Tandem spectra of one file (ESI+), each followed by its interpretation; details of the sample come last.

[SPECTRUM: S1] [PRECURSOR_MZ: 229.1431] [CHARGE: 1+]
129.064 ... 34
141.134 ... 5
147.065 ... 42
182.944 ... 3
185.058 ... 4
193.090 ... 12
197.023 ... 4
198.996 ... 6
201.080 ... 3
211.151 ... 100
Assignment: Ion formula C12H21O4+; adduct and structure open. A better scan would help confirm this. Much of the strong signal is not assigned to this ion. Retention time: 513 s.

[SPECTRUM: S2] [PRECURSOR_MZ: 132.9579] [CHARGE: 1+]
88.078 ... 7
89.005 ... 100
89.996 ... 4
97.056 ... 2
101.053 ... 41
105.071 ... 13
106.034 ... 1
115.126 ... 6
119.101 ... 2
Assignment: Likely inorganic or metal-containing ion. A better scan would help confirm this. Confidence 0.63. Retention time: 513 s.

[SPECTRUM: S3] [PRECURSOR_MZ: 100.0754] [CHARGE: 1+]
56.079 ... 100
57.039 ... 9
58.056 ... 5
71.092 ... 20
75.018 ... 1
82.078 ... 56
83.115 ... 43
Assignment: Best ion formula, uncertain: C5H10NO+. A better scan would help confirm this. Much of the strong signal is not assigned to this ion. Retention time: 513 s.

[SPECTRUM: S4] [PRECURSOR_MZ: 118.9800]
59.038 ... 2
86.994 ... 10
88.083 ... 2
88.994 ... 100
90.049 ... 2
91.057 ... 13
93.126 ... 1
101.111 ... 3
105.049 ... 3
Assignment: Likely inorganic or metal-containing ion. A better scan would help confirm this. Confidence 0.78. Retention time: 514 s.

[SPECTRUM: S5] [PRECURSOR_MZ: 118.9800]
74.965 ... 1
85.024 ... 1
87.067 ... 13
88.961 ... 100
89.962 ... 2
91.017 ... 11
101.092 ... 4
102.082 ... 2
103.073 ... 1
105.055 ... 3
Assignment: Likely inorganic or metal-containing ion. A better scan would help confirm this. Confidence 0.78. Retention time: 513 s.

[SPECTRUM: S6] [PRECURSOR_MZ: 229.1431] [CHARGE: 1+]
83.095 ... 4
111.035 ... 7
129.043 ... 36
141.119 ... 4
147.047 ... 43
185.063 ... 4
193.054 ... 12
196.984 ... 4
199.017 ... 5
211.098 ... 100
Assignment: Best ion formula, uncertain: C12H21O4+. A better scan would help confirm this. Much of the strong signal is not assigned to this ion. Retention time: 514 s.

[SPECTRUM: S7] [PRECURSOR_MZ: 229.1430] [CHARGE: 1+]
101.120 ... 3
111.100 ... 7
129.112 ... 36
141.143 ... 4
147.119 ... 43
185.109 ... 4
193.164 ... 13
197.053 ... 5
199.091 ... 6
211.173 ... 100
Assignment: Best ion formula, uncertain: C12H21O4+. A better scan would help confirm this. Much of the strong signal is not assigned to this ion. Retention time: 512 s.

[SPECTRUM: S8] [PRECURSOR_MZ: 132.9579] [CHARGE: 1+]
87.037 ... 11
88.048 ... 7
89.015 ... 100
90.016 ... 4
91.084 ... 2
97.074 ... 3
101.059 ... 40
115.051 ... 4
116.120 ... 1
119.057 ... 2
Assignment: Likely inorganic or metal-containing ion. A better scan would help confirm this. Confidence 0.65. Retention time: 514 s.

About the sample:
Sample origin: Homo sapiens
MS platform: LTQ Orbitrap Velos (Thermo Scientific)
Study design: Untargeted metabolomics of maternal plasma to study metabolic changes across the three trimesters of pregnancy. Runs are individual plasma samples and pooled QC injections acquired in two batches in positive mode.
Material: maternal plasma
Study: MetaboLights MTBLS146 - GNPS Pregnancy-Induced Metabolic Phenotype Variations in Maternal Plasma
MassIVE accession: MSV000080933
